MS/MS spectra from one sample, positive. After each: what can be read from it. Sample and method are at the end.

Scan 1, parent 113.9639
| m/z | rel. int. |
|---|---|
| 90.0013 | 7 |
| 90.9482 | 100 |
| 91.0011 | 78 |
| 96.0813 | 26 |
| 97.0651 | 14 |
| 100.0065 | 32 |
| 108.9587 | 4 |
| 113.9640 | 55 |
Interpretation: Formula: undetermined. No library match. Eluted at 7.4 min.

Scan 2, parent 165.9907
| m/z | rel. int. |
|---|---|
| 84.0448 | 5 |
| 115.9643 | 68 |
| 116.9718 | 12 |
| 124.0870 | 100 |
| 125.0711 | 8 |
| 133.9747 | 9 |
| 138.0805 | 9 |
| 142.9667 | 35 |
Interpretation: Formula: undetermined. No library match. Eluted at 7.5 min.

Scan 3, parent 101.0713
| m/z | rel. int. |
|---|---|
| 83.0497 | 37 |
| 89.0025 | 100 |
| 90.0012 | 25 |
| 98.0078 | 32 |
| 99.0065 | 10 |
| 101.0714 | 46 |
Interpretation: Tentative composition C4H9N2O+. The call may need more than this one scan. Some main peaks are unassigned, so the spectrum may be mixed. Eluted at 7.3 min.

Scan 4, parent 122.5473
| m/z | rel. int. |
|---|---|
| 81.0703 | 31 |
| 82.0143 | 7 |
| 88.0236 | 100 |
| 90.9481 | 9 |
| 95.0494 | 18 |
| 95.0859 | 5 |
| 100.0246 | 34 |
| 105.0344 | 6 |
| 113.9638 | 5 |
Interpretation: Formula: undetermined. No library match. Eluted at 6.8 min.

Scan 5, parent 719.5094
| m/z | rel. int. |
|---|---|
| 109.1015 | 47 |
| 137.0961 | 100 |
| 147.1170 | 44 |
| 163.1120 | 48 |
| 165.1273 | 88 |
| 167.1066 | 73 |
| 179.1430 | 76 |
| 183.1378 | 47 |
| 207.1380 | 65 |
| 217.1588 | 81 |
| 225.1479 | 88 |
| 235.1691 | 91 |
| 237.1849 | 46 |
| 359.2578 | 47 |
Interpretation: The ion is C42H71O9+. Class: Prenol lipids. Estimated probability 0.92. Eluted at 7.6 min.
Possible structures for C42H72O10 [M+H-H2O]+ (probability): CCC(C(=O)O)C1CCC(C)C(C(C)C(O)C(C)C(=O)C(CC)C2OC3(CCCC4(CCC(C)(C5CCC(O)(CC)C(C)O5)O4)O3)C(C)CC2C)O1 (0.30) | CCC(C=O)C1CCC(C)C(C(C)C(O)C(C)C(=O)C(CC)C2OC3(CCC(O)C4(CCC(C)(C5CCC(O)(CC)C(C)O5)O4)O3)C(C)CC2C)O1 (0.09) | not listed (0.61)
Peak assignments: 359.2578 C23H35O3+ | 237.1849 C15H25O2+ | 235.1691 C15H23O2+ | 225.1479 C13H21O3+ | 217.1588 C15H21O+ | 207.1380 C13H19O2+ | 183.1378 C11H19O2+ | 179.1430 C12H19O+ | 167.1066 C10H15O2+ | 165.1273 C11H17O+ | 163.1120 C11H15O+ | 147.1170 C11H15+ | 137.0961 C9H13O+ | 109.1015 C8H13+

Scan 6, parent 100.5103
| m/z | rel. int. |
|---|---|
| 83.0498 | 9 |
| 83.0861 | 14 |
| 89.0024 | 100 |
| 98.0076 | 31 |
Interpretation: Formula: undetermined. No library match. Eluted at 7.2 min.

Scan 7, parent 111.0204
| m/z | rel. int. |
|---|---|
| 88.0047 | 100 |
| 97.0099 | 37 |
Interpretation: Tentative composition C2H8O3P+. This scan alone may not settle the call. Some main peaks are unassigned, so the spectrum may be mixed. Eluted at 7.0 min.

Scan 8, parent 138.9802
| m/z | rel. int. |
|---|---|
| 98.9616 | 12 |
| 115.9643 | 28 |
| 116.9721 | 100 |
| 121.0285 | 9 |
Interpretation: Reads as nickel adduct ion (NiC4H5N2+). Estimated probability 0.85. Eluted at 7.7 min.

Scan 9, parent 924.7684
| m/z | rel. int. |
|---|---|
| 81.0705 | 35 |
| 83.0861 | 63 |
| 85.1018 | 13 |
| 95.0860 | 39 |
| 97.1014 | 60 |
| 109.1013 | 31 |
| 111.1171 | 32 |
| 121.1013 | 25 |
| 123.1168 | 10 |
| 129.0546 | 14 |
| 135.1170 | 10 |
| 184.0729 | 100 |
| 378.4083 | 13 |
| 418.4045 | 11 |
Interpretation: Small ions: 135.1170 C10H15+, 123.1168 C9H15+, 121.1013 C9H13+, 111.1171 C8H15+, 109.1013 C8H13+, 97.1014 C7H13+, 95.0860 C7H11+, 85.1018 C6H13+, 83.0861 C6H11+, 81.0705 C6H9+. Formula: undetermined. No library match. Eluted at 7.5 min.

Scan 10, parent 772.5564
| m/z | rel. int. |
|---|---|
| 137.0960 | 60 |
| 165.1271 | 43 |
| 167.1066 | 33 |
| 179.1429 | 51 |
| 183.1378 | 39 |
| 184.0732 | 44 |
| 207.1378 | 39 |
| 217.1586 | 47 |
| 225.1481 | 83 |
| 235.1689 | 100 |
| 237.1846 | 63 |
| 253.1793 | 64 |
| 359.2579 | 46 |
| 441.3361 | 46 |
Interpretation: Formula: undetermined. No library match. Eluted at 7.5 min.

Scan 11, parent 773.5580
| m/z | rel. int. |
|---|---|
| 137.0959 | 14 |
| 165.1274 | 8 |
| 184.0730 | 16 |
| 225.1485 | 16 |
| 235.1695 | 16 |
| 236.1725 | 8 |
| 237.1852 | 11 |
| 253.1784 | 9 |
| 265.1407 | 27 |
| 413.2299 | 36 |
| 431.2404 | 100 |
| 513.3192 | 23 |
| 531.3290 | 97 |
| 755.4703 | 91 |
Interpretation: The ion is C42H78NO11+. The selected precursor is its M+1 isotope peak. Eluted at 7.7 min.

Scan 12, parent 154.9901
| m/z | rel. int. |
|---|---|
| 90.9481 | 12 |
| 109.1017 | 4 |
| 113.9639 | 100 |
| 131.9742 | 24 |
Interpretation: Reads as inorganic or metal-containing ion. Estimated probability 0.80. Eluted at 7.1 min.

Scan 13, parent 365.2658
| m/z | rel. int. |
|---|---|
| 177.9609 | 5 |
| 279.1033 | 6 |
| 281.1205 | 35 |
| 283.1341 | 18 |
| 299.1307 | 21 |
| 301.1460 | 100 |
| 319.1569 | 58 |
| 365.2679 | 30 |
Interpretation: The ion is C20H38NaO4+. Another ion of the same compound would help confirm this. Some main peaks are unassigned, so the spectrum may be mixed. Eluted at 6.9 min.

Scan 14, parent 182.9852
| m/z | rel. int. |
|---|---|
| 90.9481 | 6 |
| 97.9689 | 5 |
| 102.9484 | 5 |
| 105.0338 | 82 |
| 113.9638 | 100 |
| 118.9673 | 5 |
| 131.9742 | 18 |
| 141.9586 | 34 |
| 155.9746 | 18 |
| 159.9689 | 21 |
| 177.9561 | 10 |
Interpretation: Reads as inorganic or metal-containing ion. Estimated probability 0.80. Eluted at 7.2 min.

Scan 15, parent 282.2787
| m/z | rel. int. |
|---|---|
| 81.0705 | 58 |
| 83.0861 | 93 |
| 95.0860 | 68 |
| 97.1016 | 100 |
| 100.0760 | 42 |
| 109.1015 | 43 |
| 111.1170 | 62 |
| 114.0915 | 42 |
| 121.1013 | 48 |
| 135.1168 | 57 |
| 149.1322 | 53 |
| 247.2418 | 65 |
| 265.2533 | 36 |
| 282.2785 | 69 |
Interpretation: A weak lead: FA 18:1 amide, C18H35NO, [M+H]+. Estimated probability 0.52. Eluted at 7.1 min.
Peak assignments: 282.2785 C18H36NO+ (precursor) | 265.2533 C18H33O+ loss of NH3 | 247.2418 C18H31+ loss of H2O + NH3 | 149.1322 C11H17+ | 135.1168 C10H15+ | 121.1013 C9H13+ | 114.0915 C6H12NO+ | 111.1170 C8H15+ | 109.1015 C8H13+ | 100.0760 C5H10NO+ | 97.1016 C7H13+ | 95.0860 C7H11+ | 83.0861 C6H11+ | 81.0705 C6H9+

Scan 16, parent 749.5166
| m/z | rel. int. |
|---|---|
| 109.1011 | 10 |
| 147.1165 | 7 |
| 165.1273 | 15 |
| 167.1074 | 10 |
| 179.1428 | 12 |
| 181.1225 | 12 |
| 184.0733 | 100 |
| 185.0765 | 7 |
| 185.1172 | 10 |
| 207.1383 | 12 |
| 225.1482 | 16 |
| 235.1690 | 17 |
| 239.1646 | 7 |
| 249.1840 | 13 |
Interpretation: Small ions: 167.1074 C10H15O2+, 147.1165 C11H15+, 109.1011 C8H13+. Formula: undetermined. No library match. Eluted at 7.5 min.

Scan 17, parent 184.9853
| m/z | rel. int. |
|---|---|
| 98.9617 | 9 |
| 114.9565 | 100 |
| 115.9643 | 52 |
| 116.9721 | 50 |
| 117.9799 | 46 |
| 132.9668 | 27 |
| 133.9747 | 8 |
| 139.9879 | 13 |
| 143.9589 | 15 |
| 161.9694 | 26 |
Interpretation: Reads as inorganic or metal-containing ion. Estimated probability 0.80. Eluted at 7.5 min.

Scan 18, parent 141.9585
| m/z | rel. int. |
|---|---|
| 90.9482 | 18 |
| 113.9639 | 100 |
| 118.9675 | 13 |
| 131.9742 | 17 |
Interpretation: Reads as inorganic or metal-containing ion. Estimated probability 0.80. Eluted at 6.9 min.

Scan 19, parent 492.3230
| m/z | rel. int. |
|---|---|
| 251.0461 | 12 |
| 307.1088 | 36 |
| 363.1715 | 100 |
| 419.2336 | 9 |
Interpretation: Tentatively bis(2,4-ditert-butylphenyl) hydrogen phosphate, CC(C)(C)c1ccc(OP(=O)(O)Oc2ccc(C(C)(C)C)cc2C(C)(C)C)c(C(C)(C)C)c1 (C28H43O4P, [M+NH4]+). Class: Organic phosphoric acids and derivatives. Estimated probability 0.62. Eluted at 7.1 min.
Possible structures for C28H43O4P [M+NH4]+ (probability): bis(2,4-ditert-butylphenyl) hydrogen phosphate, CC(C)(C)c1ccc(OP(=O)(O)Oc2ccc(C(C)(C)C)cc2C(C)(C)C)c(C(C)(C)C)c1 (0.62) | bis(2,6-ditert-butylphenyl) hydrogen phosphate, CC(C)(C)c1cccc(C(C)(C)C)c1OP(=O)(O)Oc1c(C(C)(C)C)cccc1C(C)(C)C (0.04) | bis(3,5-ditert-butylphenyl) hydrogen phosphate, CC(C)(C)c1cc(OP(=O)(O)Oc2cc(C(C)(C)C)cc(C(C)(C)C)c2)cc(C(C)(C)C)c1 (0.03) | not listed (0.31)
Peak assignments: 419.2336 C24H36O4P+ loss of C4H11N | 363.1715 C20H28O4P+ | 307.1088 C16H20O4P+ | 251.0461 C12H12O4P+

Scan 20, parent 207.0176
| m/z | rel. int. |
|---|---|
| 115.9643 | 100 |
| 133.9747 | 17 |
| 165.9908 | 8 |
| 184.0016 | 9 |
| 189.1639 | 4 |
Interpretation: Reads as inorganic or metal-containing ion. Estimated probability 0.80. Eluted at 7.3 min.

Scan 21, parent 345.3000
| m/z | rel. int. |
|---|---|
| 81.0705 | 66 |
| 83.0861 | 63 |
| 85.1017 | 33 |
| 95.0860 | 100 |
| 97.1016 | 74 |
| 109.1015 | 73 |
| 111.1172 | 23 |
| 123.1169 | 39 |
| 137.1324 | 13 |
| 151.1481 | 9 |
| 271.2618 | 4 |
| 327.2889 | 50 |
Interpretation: Likely formula C20H40O4 ([M+H]+, ion C20H41O4+). Estimated probability 0.99. Eluted at 7.2 min.
Peak assignments: 327.2889 C20H39O3+ loss of H2O | 151.1481 C11H19+ | 137.1324 C10H17+ | 123.1169 C9H15+ | 111.1172 C8H15+ | 109.1015 C8H13+ | 97.1016 C7H13+ | 95.0860 C7H11+ | 85.1017 C6H13+ | 83.0861 C6H11+ | 81.0705 C6H9+

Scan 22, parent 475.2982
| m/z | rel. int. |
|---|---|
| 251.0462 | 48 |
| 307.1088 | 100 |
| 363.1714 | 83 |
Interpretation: Tentatively bis(2,4-ditert-butylphenyl) hydrogen phosphate, CC(C)(C)c1ccc(OP(=O)(O)Oc2ccc(C(C)(C)C)cc2C(C)(C)C)c(C(C)(C)C)c1 (C28H43O4P, [M+H]+). Class: Organic phosphoric acids and derivatives. Estimated probability 0.59. Eluted at 7.1 min.
Possible structures for C28H43O4P [M+H]+ (probability): bis(2,4-ditert-butylphenyl) hydrogen phosphate, CC(C)(C)c1ccc(OP(=O)(O)Oc2ccc(C(C)(C)C)cc2C(C)(C)C)c(C(C)(C)C)c1 (0.59) | not listed (0.41)
Peak assignments: 363.1714 C20H28O4P+ | 307.1088 C16H20O4P+ | 251.0462 C12H12O4P+

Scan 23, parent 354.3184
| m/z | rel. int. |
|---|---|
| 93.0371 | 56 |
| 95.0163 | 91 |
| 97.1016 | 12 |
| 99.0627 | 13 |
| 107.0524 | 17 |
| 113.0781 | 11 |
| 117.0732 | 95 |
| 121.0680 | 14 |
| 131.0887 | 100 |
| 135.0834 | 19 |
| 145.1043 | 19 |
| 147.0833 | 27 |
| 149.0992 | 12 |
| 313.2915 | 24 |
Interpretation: Small ions: 97.1016 C7H13+. Formula: undetermined. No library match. Eluted at 7.7 min.

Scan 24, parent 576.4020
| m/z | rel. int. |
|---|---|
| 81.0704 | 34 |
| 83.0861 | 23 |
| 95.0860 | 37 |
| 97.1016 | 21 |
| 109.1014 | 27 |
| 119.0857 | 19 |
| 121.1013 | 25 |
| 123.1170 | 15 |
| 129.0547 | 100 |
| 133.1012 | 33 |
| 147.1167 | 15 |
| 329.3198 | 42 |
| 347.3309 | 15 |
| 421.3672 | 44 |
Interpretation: Ranked ion formulas (unconfirmed): C30H59NO7P+, score 0.72; C37H54NO4+, score 0.09. Top candidate: [M+H]+ of C30H58NO7P. Assuming C30H59NO7P+: main product ions: 421.3672 C27H49O3+, 347.3309 C24H43O+, 329.3198 C24H41+, 147.1167 C11H15+, 133.1012 C10H13+, 129.0547 C6H9O3+, 123.1170 C9H15+, 121.1013 C9H13+, 119.0857 C9H11+, 109.1014 C8H13+, 97.1016 C7H13+, 95.0860 C7H11+, 83.0861 C6H11+, 81.0704 C6H9+. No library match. Eluted at 7.2 min.

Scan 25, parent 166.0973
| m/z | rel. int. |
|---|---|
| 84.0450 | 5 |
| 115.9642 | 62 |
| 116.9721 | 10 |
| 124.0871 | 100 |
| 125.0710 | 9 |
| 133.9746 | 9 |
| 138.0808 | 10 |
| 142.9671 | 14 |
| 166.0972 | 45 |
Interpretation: Likely formula C8H11N3O ([M+H]+, ion C8H12N3O+). Estimated probability 0.86. Eluted at 7.1 min.
Possible structures for C8H11N3O [M+H]+ (probability): N-(2,5-dimethylpyrimidin-4-yl)acetamide, CC(=O)Nc1nc(C)ncc1C (in silico) (0.08) | N-(4,6-dimethylpyrimidin-2-yl)acetamide, CC(=O)Nc1nc(C)cc(C)n1 (0.04) | not listed (0.88)
Peak assignments: 166.0972 C8H12N3O+ (precursor) | 125.0710 C6H9N2O+ loss of C2H3N | 124.0871 C6H10N3+ loss of C2H2O | 84.0450 C4H6NO+ loss of C4H6N2

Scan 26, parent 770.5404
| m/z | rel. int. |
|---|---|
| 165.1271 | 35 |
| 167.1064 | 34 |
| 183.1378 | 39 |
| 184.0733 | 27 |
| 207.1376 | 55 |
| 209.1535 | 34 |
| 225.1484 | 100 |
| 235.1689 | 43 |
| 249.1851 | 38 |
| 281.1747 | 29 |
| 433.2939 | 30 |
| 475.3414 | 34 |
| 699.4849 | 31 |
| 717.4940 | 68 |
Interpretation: [M+NH4]+ of C42H72O11; a weak lead is CCC(C(=O)O)C1CCC(C)C(C(C)C(O)C(C)C(=O)C(CC)C2OC3(CCC(O)C4(CCC(C)(C5CCC(O)(CC)C(C)O5)O4)O3)C(C)CC2C)O1 or something close to it. Class: Prenol lipids. Estimated probability 0.51. Eluted at 7.3 min.
Possible structures for C42H72O11 [M+NH4]+ (probability): CCC(C(=O)O)C1CCC(C)C(C(C)C(O)C(C)C(=O)C(CC)C2OC3(CCC(O)C4(CCC(C)(C5CCC(O)(CC)C(C)O5)O4)O3)C(C)CC2C)O1 (0.41) | CCCCCC(OC(C)O)C1(C)CCC2(O1)OC1(CCC2=O)OC(C(CC)C(=O)C(C)C(O)C(C)C2OC(C(CC)C(=O)O)CCC2C)C(C)CC1C (0.07) | CCC(C(=O)O)C1CCCC(C(C)C(O)C(C)C(=O)C(CC)C2OC3(CCC(OC)C4(CCC(C)(C5CCC(O)(CC)C(C)O5)O4)O3)C(C)CC2C)O1 (0.03) | not listed (0.49)
Peak assignments: 717.4940 C42H69O9+ loss of 2 H2O + NH3 | 699.4849 C42H67O8+ loss of H9NO3 | 475.3414 C29H47O5+ | 433.2939 C26H41O5+ | 281.1747 C16H25O4+ | 249.1851 C16H25O2+ | 235.1689 C15H23O2+ | 225.1484 C13H21O3+ | 209.1535 C13H21O2+ | 207.1376 C13H19O2+ | 184.0733 C9H12O4+• | 183.1378 C11H19O2+ | 167.1064 C10H15O2+ | 165.1271 C11H17O+

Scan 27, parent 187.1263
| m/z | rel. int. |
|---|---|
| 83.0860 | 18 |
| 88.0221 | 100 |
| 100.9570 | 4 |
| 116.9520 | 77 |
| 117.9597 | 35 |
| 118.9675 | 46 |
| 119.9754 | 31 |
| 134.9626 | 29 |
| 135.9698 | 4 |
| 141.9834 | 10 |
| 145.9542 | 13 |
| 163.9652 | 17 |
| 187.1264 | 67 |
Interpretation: Tentative composition C9H19N2S+. Some main peaks are unassigned, so the spectrum may be mixed. Eluted at 7.3 min.

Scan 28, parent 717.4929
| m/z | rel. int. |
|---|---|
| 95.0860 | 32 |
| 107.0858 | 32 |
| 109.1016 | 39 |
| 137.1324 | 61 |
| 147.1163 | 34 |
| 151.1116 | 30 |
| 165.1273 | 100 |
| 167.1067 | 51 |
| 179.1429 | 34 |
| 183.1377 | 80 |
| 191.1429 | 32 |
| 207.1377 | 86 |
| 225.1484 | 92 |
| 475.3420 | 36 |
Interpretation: [M+H-H2O]+ of C42H70O10; a weak lead is 17-Epi-deoxy(O-8)-salinomycin, CCC(C(=O)O)C1CCC(C)C(C(C)C(O)C(C)C(=O)C(CC)C2OC3(C=CCC4(CCC(C)(C5CCC(O)(CC)C(C)O5)O4)O3)C(C)CC2C)O1 or something close to it. Class: Prenol lipids. Estimated probability 0.51. Eluted at 7.3 min.
Possible structures (probability): 17-Epi-deoxy(O-8)-salinomycin, CCC(C(=O)O)C1CCC(C)C(C(C)C(O)C(C)C(=O)C(CC)C2OC3(C=CCC4(CCC(C)(C5CCC(O)(CC)C(C)O5)O4)O3)C(C)CC2C)O1 as [M+H-H2O]+ (0.35) | CCC(C(=O)O)C1CCC(C)C(C(C)C(O)C(C)C(=O)C(CC)C2OC3(CCC(O)C4(CCC(C)(C5CCC(O)(CC)C(C)O5)O4)O3)C(C)CC2C)O1 as [M+H-2H2O]+ (0.12) | CCC(CC(C)C(O)C(C)C1OC(C(CC)C(=O)O)CCC1C)C1OC2(C=CC(=O)C3(CCC(C)(C4CCC(O)(CC)C(C)O4)O3)O2)C(C)CC1C as [M+H-H2O]+ (0.05) | CCC1CCC(C2(C)CCC3(O2)OC2(CCC3=O)OC(C(CC)C(=O)C(C)C(O)C(C)C3OC(C(CC)C(=O)O)CCC3C)C(C)CC2C)OC1C as [M+H-H2O]+ (0.04) | not listed (0.44)
Peak assignments: 475.3420 C29H47O5+ | 225.1484 C13H21O3+ | 207.1377 C13H19O2+ | 191.1429 C13H19O+ | 183.1377 C11H19O2+ | 179.1429 C12H19O+ | 167.1067 C10H15O2+ | 165.1273 C11H17O+ | 151.1116 C10H15O+ | 147.1163 C11H15+ | 137.1324 C10H17+ | 109.1016 C8H13+ | 107.0858 C8H11+ | 95.0860 C7H11+

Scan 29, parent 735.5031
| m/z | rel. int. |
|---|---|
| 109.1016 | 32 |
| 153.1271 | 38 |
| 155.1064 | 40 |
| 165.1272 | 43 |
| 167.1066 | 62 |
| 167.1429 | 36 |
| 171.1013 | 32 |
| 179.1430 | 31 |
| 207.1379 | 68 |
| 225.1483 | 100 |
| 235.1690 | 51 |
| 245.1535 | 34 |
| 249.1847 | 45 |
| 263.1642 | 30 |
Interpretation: Likely formula C42H70O10 ([M+H]+, ion C42H71O10+). Estimated probability 0.87. Eluted at 7.2 min.
Possible structures (probability): 17-Epi-deoxy(O-8)-salinomycin, CCC(C(=O)O)C1CCC(C)C(C(C)C(O)C(C)C(=O)C(CC)C2OC3(C=CCC4(CCC(C)(C5CCC(O)(CC)C(C)O5)O4)O3)C(C)CC2C)O1 as [M+H]+ (0.23) | CCC(C(=O)O)C1CCC(C)C(C(C)C(O)C(C)C(=O)C(CC)C2OC3(CCC(O)C4(CCC(C)(C5CCC(O)(CC)C(C)O5)O4)O3)C(C)CC2C)O1 as [M+H-H2O]+ (0.10) | CCC1CCC(C2(C)CCC3(O2)OC2(CCC3=O)OC(C(CC)C(=O)C(C)C(O)C(C)C3OC(C(CC)C(=O)O)CCC3C)C(C)CC2C)OC1C as [M+H]+ (0.05) | CCC(C(=O)O)C1CCC(C)C(C(C)CC(C)C(=O)C(CC)C2OC3(OC4(C=CC3O)CCC(C)(C3CCC(O)(CC)C(C)O3)O4)C(C)CC2C)O1 as [M+H]+ (0.04) | CCC(CC(C)C(O)C(C)C1OC(C(CC)C(=O)O)CCC1C)C1OC2(C=CC(=O)C3(CCC(C)(C4CCC(O)(CC)C(C)O4)O3)O2)C(C)CC1C as [M+H]+ (0.03) | not listed (0.55)
Peak assignments: 263.1642 C16H23O3+ | 249.1847 C16H25O2+ | 245.1535 C16H21O2+ | 235.1690 C15H23O2+ | 225.1483 C13H21O3+ | 207.1379 C13H19O2+ | 179.1430 C12H19O+ | 171.1013 C9H15O3+ | 167.1429 C11H19O+ | 167.1066 C10H15O2+ | 165.1272 C11H17O+ | 155.1064 C9H15O2+ | 153.1271 C10H17O+ | 109.1016 C8H13+

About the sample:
Sample origin: Streptomyces albus
Instrument: Q Exactive
Preparation in this study: Grown on ISP2 agar for 6 days; extracted with butanol or methanol; analysed on a Q Exactive.
Sample: medium: ISP2 agar; strain: ATCC 21838; time: 6 days
Study: Streptomyces albus ATCC 21838
Repository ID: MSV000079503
